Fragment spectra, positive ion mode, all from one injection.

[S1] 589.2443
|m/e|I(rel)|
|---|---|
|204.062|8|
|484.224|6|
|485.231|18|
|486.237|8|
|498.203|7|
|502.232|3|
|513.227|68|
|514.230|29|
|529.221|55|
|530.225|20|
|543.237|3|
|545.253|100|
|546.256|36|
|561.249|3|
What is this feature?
Ion formula probably C35H33N4O5+. Retention 32.4 min.

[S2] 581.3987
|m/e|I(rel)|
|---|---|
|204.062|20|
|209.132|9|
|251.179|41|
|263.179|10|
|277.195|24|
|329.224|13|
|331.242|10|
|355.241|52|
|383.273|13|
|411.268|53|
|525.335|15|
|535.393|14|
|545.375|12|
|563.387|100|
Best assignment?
Likely formula C40H52O3 ([M+H]+, ion C40H53O3+). Class: Prenol lipids. Retention 31.9 min.
Peaks: 209.132 C16H17+ | 251.179 C19H23+ | 263.179 C20H23+ | 277.195 C21H25+ | 331.242 C25H31+ | 355.241 C27H31+ | 383.273 C29H35+ (C11H18O3 lost) | 411.268 C30H35O+ (C10H18O2 lost) | 525.335 C36H45O3+ (C4H8 lost) | 535.393 C39H51O+ (CH2O2 lost) | 563.387 C40H51O2+ (H2O lost)

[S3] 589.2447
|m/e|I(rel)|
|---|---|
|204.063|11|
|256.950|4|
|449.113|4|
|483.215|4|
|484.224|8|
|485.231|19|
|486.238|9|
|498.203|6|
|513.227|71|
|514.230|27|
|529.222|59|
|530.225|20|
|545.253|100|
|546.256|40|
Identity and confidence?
Ion formula probably C35H33N4O5+. Retention 32.4 min.

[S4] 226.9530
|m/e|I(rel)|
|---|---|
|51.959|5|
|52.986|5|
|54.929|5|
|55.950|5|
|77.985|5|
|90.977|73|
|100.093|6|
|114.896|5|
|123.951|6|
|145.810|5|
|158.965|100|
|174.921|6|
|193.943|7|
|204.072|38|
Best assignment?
Reads as inorganic or metal-containing ion. Retention 37.7 min.

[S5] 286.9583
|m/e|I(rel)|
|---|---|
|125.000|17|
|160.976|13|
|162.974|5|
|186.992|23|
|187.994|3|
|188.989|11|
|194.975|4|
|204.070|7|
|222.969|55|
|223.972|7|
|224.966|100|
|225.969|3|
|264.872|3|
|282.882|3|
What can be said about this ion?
Ion formula probably C6H13Cl3O4P+. The selected precursor is its M+2 isotope peak. Retention 38.9 min.

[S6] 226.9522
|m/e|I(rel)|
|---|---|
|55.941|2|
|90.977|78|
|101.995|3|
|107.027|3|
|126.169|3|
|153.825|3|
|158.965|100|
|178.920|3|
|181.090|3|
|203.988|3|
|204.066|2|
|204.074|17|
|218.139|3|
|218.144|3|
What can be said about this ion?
Reads as salt cluster ion (C3HO4F3Na3+). A better scan would help confirm this. Retention 37.8 min.

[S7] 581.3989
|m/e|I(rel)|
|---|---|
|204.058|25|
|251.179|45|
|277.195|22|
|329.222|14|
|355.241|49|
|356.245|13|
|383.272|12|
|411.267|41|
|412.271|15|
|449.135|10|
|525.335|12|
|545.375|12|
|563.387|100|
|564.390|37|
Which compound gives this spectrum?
Likely formula C40H52O3 ([M+H]+, ion C40H53O3+). Class: Prenol lipids. Retention 32.1 min.
Peaks: 251.179 C19H23+ | 277.195 C21H25+ | 355.241 C27H31+ | 411.267 C30H35O+ (C10H18O2 lost) | 525.335 C36H45O3+ (C4H8 lost) | 563.387 C40H51O2+ (H2O lost)

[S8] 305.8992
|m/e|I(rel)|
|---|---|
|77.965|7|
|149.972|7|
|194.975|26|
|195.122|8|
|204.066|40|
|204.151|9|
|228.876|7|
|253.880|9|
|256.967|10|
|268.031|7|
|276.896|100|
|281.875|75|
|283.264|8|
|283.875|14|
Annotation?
Reads as inorganic or metal-containing ion. Retention 38.6 min.

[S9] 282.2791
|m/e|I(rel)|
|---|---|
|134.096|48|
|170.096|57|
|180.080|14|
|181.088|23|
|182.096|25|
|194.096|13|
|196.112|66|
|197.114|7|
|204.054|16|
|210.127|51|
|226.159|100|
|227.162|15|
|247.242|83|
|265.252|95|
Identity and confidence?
Composition C18H36NO+; not identified further. A better scan would help confirm this. Some main peaks are unassigned, so the spectrum may be mixed. Retention 30.8 min.

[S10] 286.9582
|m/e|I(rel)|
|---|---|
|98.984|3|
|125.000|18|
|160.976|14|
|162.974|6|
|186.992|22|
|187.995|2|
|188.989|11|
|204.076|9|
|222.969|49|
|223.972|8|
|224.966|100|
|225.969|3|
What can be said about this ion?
Composition C6H13Cl3O4P+; not identified further. The selected precursor is its M+2 isotope peak. Retention 38.3 min.

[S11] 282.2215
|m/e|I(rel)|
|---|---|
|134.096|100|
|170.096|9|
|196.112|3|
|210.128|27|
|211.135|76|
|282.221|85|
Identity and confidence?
Tentatively N-phenyl-4-(2,4,4-trimethylpentan-2-yl)aniline, CC(C)(C)CC(C)(C)c1ccc(Nc2ccccc2)cc1 (C20H27N, [M+H]+). Class: Benzene and substituted derivatives. Retention 31.1 min.
Structure candidates for C20H27N [M+H]+, most likely first: N-phenyl-4-(2,4,4-trimethylpentan-2-yl)aniline, CC(C)(C)CC(C)(C)c1ccc(Nc2ccccc2)cc1, p=56% | DBDPA, CC(C)(C)c1ccc(Nc2ccc(C(C)(C)C)cc2)cc1, p=10% | 4-(2-methylheptan-2-yl)-N-phenylaniline, CCCCCC(C)(C)c1ccc(Nc2ccccc2)cc1, p=6% | something else, p=28%
Peaks: 134.096 C9H12N+ (C11H16 lost) | 170.096 C12H12N+ (C8H16 lost) | 210.128 C15H16N+ (C5H12 lost) | 211.135 C15H17N+• | 282.221 C20H28N+ precursor

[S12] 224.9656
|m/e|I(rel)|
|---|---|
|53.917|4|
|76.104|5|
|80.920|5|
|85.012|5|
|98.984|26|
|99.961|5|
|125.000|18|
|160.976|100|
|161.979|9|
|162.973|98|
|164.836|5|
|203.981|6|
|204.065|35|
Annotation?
Reads as inorganic or metal-containing ion. Retention 38.7 min.

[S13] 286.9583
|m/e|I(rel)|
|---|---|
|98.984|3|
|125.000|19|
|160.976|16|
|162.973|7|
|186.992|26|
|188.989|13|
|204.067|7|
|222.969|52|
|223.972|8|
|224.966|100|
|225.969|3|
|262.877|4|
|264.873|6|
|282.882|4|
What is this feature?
Ion formula probably C6H13Cl3O4P+. The selected precursor is its M+2 isotope peak. Retention 38.8 min.

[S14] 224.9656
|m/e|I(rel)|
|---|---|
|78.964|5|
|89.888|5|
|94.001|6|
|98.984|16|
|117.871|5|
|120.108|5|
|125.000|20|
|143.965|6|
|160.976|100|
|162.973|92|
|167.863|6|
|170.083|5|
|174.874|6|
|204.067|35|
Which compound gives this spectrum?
Reads as inorganic or metal-containing ion. Retention 38.5 min.

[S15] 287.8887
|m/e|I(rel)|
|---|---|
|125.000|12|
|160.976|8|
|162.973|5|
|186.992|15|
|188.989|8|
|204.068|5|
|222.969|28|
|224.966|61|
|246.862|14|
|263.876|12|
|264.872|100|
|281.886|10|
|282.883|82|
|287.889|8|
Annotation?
Reads as inorganic or metal-containing ion. Retention 38.6 min.

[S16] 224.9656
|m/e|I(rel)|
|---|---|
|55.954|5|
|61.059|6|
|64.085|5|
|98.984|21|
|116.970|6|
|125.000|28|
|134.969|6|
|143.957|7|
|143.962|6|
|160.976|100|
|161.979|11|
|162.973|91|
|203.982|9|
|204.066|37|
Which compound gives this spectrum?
Reads as inorganic or metal-containing ion. Retention 38.4 min.

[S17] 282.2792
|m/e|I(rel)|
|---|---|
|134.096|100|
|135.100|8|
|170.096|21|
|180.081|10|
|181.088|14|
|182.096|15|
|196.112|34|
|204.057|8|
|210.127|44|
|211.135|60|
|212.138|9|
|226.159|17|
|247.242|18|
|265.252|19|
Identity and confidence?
Ion formula probably C18H36NO+. Some main peaks are unassigned, so the spectrum may be mixed. Retention 30.9 min.

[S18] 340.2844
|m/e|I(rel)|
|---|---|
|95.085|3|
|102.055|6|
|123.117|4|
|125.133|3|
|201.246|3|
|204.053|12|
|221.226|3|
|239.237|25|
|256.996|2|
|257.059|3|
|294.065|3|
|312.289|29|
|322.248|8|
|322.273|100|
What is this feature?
[M+H]+ of C20H37NO3; a weak lead is C16-HSL, CCCCCCCCCCCCCCCC(=O)NC1CCOC1=O or something close to it. Retention 30.5 min.
Structure candidates for C20H37NO3 [M+H]+, most likely first: C16-HSL, CCCCCCCCCCCCCCCC(=O)NC1CCOC1=O, p=60% | something else, p=40%
Peaks: 102.055 C4H8NO2+ | 123.117 C9H15+ | 239.237 C16H31O+ (C4H7NO2 lost) | 312.289 C19H38NO2+ (CO lost) | 322.273 C20H36NO2+ (H2O lost)

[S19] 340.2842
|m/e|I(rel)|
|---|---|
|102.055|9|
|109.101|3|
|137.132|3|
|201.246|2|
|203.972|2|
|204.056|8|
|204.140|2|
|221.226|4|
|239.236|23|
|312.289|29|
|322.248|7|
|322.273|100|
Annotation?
[M+H]+ of C20H37NO3; a weak lead is C16-HSL, CCCCCCCCCCCCCCCC(=O)NC1CCOC1=O or something close to it. Retention 30.4 min.
Structure candidates for C20H37NO3 [M+H]+, most likely first: C16-HSL, CCCCCCCCCCCCCCCC(=O)NC1CCOC1=O, p=60% | something else, p=40%
Peaks: 102.055 C4H8NO2+ | 239.236 C16H31O+ (C4H7NO2 lost) | 312.289 C19H38NO2+ (CO lost) | 322.273 C20H36NO2+ (H2O lost)

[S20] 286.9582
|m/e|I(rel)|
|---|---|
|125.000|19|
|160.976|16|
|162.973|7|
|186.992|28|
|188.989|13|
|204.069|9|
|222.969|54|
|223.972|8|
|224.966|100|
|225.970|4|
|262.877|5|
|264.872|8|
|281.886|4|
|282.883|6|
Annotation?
Ion formula probably C6H13Cl3O4P+. The selected precursor is its M+2 isotope peak. Retention 38.4 min.

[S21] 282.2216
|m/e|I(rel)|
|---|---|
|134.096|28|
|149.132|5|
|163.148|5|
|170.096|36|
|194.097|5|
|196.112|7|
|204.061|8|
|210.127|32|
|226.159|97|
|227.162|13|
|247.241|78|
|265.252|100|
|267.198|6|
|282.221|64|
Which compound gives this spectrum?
Likely formula C20H27N ([M+H]+, ion C20H28N+). Class: Benzene and substituted derivatives. Retention 30.7 min.
Peaks: 134.096 C9H12N+ (C11H16 lost) | 149.132 C11H17+ (C9H11N lost) | 163.148 C12H19+ (C8H9N lost) | 170.096 C12H12N+ (C8H16 lost) | 196.112 C14H14N+ (C6H14 lost) | 210.127 C15H16N+ (C5H12 lost) | 226.159 C16H20N+ (C4H8 lost) | 282.221 C20H28N+ precursor

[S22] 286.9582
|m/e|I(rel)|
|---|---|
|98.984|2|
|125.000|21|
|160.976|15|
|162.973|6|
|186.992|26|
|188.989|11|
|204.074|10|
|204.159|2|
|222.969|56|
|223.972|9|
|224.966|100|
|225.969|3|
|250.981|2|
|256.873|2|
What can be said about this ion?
Ion formula probably C6H13Cl3O4P+. The selected precursor is its M+2 isotope peak. Retention 38.1 min.

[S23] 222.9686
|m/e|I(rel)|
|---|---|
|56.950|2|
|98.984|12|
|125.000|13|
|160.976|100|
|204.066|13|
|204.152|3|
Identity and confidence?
Ion formula probably C4H10Cl2O4P+. Class: Organic phosphoric acids and derivatives. Possibly formed in the source. Retention 38.4 min.

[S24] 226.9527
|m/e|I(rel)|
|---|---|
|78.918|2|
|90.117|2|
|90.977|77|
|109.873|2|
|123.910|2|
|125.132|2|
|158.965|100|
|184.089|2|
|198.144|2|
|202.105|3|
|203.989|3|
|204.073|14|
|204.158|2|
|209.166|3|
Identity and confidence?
Reads as inorganic or metal-containing ion. Retention 37.7 min.

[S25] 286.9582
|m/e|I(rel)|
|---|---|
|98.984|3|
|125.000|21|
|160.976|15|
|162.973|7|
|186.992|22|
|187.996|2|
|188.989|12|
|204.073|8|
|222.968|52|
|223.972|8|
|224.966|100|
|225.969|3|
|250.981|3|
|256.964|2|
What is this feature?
Ion formula probably C6H13Cl3O4P+. The selected precursor is its M+2 isotope peak. Retention 38.2 min.

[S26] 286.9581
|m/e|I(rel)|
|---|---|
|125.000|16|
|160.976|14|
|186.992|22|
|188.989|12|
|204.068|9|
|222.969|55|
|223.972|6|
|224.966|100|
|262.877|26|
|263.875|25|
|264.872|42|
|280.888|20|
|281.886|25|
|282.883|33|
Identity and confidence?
Ion formula probably C6H13Cl3O4P+. The selected precursor is its M+2 isotope peak. Retention 38.5 min.

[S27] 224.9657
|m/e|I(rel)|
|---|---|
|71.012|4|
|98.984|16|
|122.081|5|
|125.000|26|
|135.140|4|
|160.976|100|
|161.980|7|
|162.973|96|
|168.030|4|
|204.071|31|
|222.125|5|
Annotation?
Reads as inorganic or metal-containing ion. Retention 38.8 min.

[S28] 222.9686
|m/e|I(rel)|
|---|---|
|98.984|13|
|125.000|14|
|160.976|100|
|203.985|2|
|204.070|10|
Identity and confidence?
Ion formula probably C4H10Cl2O4P+. Class: Organic phosphoric acids and derivatives. Possibly formed in the source. Retention 38.8 min.

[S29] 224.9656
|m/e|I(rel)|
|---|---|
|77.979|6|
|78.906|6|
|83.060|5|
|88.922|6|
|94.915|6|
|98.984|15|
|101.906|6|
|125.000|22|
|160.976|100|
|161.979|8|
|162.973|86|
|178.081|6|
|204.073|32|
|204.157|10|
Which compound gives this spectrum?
Reads as inorganic or metal-containing ion. Retention 38.2 min.

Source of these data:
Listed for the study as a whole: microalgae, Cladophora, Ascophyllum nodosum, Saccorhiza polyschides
Mass spectrometer: LTQ Orbitrap
Material: microalgal culture extract
Extract: ethyl acetate
Strain: CCAP 1001-2
Project: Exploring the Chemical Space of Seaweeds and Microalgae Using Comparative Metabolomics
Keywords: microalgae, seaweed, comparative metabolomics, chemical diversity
